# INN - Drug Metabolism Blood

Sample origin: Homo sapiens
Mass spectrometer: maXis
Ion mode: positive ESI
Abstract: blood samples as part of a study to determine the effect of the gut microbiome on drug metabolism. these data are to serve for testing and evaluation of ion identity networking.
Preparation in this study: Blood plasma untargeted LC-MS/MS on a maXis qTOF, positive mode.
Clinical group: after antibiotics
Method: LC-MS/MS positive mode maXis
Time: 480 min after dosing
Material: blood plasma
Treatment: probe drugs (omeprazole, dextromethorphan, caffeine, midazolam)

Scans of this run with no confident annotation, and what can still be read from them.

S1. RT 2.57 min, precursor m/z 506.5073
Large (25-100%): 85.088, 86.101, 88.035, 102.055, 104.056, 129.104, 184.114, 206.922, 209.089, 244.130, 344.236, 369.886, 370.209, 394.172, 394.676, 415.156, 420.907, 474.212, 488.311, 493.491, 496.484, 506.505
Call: By mass alone: 129.104 C6H13N2O+, 102.055 C4H8NO2+. No formula scored well. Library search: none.

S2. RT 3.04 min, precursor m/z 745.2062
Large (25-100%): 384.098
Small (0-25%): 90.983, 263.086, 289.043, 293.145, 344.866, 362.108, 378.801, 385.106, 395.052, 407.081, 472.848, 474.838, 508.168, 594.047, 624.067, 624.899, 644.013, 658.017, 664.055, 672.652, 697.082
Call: [2M+Na]+ of C17H19N3O4S, probably Omeprazole sulfone, COc1ccc2nc(S(=O)(=O)Cc3ncc(C)c(OC)c3C)[nH]c2c1. Another ion of the same compound would help confirm this. Confidence 0.88.

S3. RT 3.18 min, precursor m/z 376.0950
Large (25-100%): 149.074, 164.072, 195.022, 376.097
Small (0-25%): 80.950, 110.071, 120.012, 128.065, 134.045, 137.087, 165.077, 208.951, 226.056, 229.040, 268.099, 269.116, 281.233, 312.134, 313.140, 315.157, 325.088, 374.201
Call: Formula candidates: C15H17F3N3O3S+ 0.78; C17H18N3O5S+ 0.09. If right, neutral C15H16F3N3O3S, [M+H]+. Under C15H17F3N3O3S+: main product ions: 312.134 C15H17F3N3O+, 149.074 C5H13N2OS+, 137.087 C5H11F2N2+, 120.012 C3H6NO2S+. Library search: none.

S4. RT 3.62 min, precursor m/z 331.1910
Large (25-100%): 285.183 [C19H25O2+ (CH2O2 lost)], 286.187, 331.188 [C20H27O4+ (precursor)]
Small (0-25%): 149.060 [C9H9O2+], 157.065 [C11H9O+], 191.066, 192.092, 195.077, 203.108 [C13H15O2+], 215.109 [C14H15O2+], 225.125 [C16H17O+], 237.103, 239.193, 251.201, 255.076, 263.126 [C15H19O4+ (C5H8 lost)], 267.167, 279.974, 289.140, 291.100, 303.190, 313.098
Call: [M+H]+ of C20H26O4; best candidate, uncertain: Carnosol, CC(C)c1cc2c(c(O)c1O)C13CCCC(C)(C)C1CC2OC3=O. Confidence 0.54.
Possible structures for C20H26O4 [M+H]+ (probability): Carnosol, CC(C)c1cc2c(c(O)c1O)C13CCCC(C)(C)C1CC2OC3=O, p=0.54 | CC(C)c1cc(O)c2c(c1O)C1CC3C(C)(C)CCCC23C(=O)O1, p=0.04 | none of these, p=0.42

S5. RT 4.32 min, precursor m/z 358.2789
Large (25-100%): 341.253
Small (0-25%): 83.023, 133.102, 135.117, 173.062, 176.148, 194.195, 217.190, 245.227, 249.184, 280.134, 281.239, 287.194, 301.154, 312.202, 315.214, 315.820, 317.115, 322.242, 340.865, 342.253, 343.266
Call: Mass differences fit NH3 to 341.253. By mass alone: 83.023 C3H3N2O+. Formula candidates: C20H40NO2S+ 0.37. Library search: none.

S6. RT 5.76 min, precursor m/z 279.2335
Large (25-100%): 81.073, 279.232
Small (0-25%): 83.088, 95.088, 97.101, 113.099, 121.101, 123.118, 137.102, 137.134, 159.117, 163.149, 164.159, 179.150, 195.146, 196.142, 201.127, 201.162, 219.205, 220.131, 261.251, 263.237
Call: Ion formula probably C18H31O2+.

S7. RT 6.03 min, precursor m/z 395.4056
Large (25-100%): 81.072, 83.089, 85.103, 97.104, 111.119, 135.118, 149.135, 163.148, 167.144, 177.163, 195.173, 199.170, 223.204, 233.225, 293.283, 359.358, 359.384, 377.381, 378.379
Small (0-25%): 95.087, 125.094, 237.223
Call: Mass differences fit NH3 to 378.379, 2 H2O to 359.384. By mass alone: 135.118 C10H15+, 95.087 C7H11+, 85.103 C6H13+. No formula scored well. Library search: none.

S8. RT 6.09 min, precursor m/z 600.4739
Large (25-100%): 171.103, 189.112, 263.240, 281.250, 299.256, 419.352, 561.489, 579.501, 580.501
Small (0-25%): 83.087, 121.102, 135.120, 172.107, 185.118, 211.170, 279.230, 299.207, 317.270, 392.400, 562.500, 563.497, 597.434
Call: By mass alone: 121.102 C9H13+, 83.087 C6H11+. No formula scored well. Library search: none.

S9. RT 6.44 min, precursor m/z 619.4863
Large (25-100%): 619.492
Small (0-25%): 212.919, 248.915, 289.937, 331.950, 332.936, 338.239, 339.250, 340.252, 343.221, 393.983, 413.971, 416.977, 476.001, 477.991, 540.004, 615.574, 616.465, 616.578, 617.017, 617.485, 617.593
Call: Ion formula probably C36H68NaO6+. This spectrum alone may not be enough to confirm it.
